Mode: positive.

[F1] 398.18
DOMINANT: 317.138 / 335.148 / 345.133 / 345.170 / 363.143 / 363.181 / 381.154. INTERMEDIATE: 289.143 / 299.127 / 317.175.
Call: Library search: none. No confident formula. Retention time: 5.6 min.

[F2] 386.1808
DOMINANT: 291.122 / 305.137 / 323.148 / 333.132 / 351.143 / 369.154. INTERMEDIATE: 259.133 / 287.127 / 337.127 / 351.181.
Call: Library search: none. No confident formula. Retention time: 5.6 min.

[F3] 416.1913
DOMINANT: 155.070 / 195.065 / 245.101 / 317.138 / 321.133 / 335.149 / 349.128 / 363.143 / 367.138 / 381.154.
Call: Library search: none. No confident formula. Small ions: 155.070 C8H11O3+. Retention time: 5.6 min.

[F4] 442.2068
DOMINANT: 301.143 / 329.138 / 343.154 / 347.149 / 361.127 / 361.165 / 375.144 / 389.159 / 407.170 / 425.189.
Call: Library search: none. No confident formula. Retention time: 5.6 min.

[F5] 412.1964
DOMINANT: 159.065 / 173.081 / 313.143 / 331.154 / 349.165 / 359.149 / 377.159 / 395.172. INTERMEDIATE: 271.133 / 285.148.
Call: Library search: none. No confident formula. Small ions: 173.081 C8H13O4+, 159.065 C7H11O4+. Retention time: 5.6 min.

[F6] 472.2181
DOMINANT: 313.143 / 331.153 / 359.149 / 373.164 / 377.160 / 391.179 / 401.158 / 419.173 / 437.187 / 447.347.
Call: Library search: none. No confident formula. Retention time: 5.6 min.

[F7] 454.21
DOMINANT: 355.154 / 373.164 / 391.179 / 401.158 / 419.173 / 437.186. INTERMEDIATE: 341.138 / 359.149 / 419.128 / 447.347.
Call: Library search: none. No confident formula. Retention time: 5.6 min.

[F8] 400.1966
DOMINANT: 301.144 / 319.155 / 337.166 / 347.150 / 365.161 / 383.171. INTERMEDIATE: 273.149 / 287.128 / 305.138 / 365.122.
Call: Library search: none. No confident formula. Retention time: 5.6 min.

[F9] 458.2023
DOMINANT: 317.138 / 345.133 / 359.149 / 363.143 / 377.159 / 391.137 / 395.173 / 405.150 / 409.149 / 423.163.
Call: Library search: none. No confident formula. Retention time: 5.7 min.

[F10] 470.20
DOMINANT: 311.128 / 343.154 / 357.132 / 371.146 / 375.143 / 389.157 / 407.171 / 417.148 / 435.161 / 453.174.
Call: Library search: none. No confident formula. Retention time: 5.7 min.

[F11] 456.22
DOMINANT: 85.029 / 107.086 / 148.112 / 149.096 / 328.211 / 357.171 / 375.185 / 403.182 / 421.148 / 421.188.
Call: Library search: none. No confident formula. Small ions: 149.096 C10H13O+, 148.112 C10H14N+, 107.086 C8H11+, 85.029 C4H5O2+. Retention time: 5.7 min.

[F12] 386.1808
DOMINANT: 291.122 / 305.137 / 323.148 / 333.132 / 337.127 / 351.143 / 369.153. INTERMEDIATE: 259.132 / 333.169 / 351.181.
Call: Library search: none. No confident formula. Retention time: 5.7 min.

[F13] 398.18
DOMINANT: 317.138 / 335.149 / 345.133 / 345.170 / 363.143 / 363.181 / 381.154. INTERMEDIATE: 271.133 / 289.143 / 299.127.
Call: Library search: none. No confident formula. Retention time: 5.7 min.

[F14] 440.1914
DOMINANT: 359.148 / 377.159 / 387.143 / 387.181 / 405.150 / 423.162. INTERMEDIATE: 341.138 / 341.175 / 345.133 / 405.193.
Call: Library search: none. No confident formula. Retention time: 5.7 min.

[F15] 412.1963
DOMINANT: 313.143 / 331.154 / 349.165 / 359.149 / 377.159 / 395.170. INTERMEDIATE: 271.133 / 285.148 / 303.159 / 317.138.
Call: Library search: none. No confident formula. Retention time: 5.7 min.

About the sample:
Source given for the study: environmental samples
Mass spectrometer: Q Exactive
Preparation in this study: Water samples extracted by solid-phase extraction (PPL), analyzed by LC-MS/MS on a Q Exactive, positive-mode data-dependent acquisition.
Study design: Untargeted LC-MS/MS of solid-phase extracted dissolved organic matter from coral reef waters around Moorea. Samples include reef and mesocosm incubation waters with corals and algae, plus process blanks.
Setting: coral reef, Moorea
Extract: solid-phase extraction (PPL)
Material: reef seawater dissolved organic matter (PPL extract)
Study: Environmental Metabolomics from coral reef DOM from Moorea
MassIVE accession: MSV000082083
